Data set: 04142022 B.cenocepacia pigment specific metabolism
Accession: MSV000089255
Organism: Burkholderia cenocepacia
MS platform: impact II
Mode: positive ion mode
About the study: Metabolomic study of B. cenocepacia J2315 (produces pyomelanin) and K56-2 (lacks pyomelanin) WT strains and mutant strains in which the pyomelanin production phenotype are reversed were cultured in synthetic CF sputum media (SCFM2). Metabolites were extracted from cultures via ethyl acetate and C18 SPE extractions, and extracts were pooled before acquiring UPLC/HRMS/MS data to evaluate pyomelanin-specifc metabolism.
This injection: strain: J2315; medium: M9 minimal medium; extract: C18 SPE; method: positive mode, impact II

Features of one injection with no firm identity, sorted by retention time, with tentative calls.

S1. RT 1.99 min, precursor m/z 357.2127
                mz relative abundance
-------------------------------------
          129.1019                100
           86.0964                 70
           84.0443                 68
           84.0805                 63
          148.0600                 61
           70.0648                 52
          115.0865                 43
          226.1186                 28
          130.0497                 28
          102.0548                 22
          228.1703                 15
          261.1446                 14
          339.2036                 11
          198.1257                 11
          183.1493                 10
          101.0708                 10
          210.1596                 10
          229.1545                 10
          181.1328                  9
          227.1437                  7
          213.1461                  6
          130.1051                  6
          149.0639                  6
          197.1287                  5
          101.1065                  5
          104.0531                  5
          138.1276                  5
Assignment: Ion C16H29N4O5+, likely [M+H]+ of C16H28N4O5; structure open.
Peak assignments: 261.1446 = C11H21N2O5+ (C5H8N2 lost); 229.1545 = C11H21N2O3+; 228.1703 = C11H22N3O2+; 226.1186 = C10H16N3O3+; 210.1596 = C11H20N3O+; 197.1287 = C10H17N2O2+; 183.1493 = C10H19N2O+; 181.1328 = C10H17N2O+; 148.0600 = C5H10NO4+; 138.1276 = C9H16N+; 130.0497 = C5H8NO3+; 129.1019 = C6H13N2O+; 115.0865 = C5H11N2O+; 102.0548 = C4H8NO2+; 101.1065 = C5H13N2+; 101.0708 = C4H9N2O+; 86.0964 = C5H12N+; 84.0805 = C5H10N+; 84.0443 = C4H6NO+; 70.0648 = C4H8N+

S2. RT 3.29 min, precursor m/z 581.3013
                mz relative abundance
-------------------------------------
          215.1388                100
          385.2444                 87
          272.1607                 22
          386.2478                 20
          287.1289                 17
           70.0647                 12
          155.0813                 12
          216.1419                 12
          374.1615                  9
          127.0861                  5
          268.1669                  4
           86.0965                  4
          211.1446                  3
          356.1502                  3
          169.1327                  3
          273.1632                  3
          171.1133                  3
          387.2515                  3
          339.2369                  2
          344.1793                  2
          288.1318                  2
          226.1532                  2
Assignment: By mass alone: 155.0813 C7H11N2O2+, 70.0647 C4H8N+.

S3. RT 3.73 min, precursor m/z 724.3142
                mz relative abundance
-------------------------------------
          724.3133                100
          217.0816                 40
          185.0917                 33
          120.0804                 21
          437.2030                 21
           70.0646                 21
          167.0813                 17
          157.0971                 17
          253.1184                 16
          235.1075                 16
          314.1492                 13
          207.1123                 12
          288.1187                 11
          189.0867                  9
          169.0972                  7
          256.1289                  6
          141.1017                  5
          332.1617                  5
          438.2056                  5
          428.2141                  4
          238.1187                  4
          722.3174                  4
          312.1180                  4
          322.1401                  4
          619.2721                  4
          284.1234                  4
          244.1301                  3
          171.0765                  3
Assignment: Ion C31H46N7O13+, likely [M+H]+ of C31H45N7O13; structure open.
Peak assignments: 724.3133 = C31H46N7O13+ precursor; 619.2721 = C28H39N6O10+; 437.2030 = C20H29N4O7+; 314.1492 = C17H20N3O3+; 244.1301 = C11H14N7+; 238.1187 = C11H16N3O3+; 235.1075 = C12H15N2O3+; 207.1123 = C11H15N2O2+; 189.0867 = C7H13N2O4+; 185.0917 = C8H13N2O3+; 171.0765 = C7H11N2O3+; 169.0972 = C8H13N2O2+; 167.0813 = C8H11N2O2+; 157.0971 = C7H13N2O2+; 141.1017 = C7H13N2O+; 120.0804 = C8H10N+; 70.0646 = C4H8N+

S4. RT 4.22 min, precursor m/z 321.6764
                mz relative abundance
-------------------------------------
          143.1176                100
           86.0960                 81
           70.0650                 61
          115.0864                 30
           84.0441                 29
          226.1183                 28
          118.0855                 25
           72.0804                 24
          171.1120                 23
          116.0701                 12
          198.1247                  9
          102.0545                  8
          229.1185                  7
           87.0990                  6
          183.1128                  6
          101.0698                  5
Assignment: By mass alone: 118.0855 C5H12NO2+, 116.0701 C5H10NO2+, 115.0864 C5H11N2O+, 102.0545 C4H8NO2+, 101.0698 C4H9N2O+, 86.0960 C5H12N+, 84.0441 C4H6NO+, 72.0804 C4H10N+, 70.0650 C4H8N+.

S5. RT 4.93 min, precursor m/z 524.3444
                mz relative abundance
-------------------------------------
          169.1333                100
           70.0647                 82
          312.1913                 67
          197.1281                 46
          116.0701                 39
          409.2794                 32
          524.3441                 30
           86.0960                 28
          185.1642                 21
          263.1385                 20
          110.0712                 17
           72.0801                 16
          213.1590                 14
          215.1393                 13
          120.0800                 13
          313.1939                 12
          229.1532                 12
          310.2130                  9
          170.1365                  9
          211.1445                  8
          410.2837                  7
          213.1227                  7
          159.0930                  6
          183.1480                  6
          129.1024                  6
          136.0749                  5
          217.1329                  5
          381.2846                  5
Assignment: [M+H]+ of C26H45N5O6; a weak lead is CC(C)CC(NC(=O)C(N)C(C)C)C(=O)N1CCCC1C(=O)NC(C(=O)N1CCCC1C(=O)O)C(C)C or something close to it. Likely class: Polypeptides.
Peak assignments: 524.3441 = C26H46N5O6+ precursor; 409.2794 = C21H37N4O4+; 381.2846 = C20H37N4O3+; 312.1913 = C15H26N3O4+; 263.1385 = C14H19N2O3+; 229.1532 = C11H21N2O3+; 217.1329 = C13H17N2O+; 215.1393 = C10H19N2O3+; 213.1590 = C11H21N2O2+; 213.1227 = C10H17N2O3+; 211.1445 = C11H19N2O2+; 197.1281 = C10H17N2O2+; 185.1642 = C10H21N2O+; 183.1480 = C10H19N2O+; 169.1333 = C9H17N2O+; 136.0749 = C8H10NO+; 129.1024 = C6H13N2O+; 120.0800 = C8H10N+; 116.0701 = C5H10NO2+; 110.0712 = C5H8N3+; 86.0960 = C5H12N+; 72.0801 = C4H10N+; 70.0647 = C4H8N+
Possible structures for C26H45N5O6 [M+H]+ (probability): CC(C)CC(NC(=O)C(N)C(C)C)C(=O)N1CCCC1C(=O)NC(C(=O)N1CCCC1C(=O)O)C(C)C: 0.59; CCC(C)C(NC(=O)C(N)C(C)C)C(=O)N1CCCC1C(=O)NC(C(=O)N1CCCC1C(=O)O)C(C)C (in silico): 0.03; other: 0.38

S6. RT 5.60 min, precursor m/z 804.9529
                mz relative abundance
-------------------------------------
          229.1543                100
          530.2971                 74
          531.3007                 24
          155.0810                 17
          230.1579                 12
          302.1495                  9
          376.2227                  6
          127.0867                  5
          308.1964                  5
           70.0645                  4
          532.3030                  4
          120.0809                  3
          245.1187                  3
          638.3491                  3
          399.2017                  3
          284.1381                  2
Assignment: By mass alone: 155.0810 C7H11N2O2+, 127.0867 C6H11N2O+.

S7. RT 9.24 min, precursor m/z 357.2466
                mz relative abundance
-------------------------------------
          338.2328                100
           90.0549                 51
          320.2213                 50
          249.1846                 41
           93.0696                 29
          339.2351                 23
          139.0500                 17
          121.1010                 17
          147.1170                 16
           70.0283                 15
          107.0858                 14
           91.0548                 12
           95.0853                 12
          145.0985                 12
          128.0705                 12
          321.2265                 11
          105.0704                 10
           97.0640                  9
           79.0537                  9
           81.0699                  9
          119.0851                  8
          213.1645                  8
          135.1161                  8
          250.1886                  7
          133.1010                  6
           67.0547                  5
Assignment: Ion C19H34NO5+, likely [M+H]+ of C19H33NO5; structure open. The selected precursor is its M+1 isotope peak.
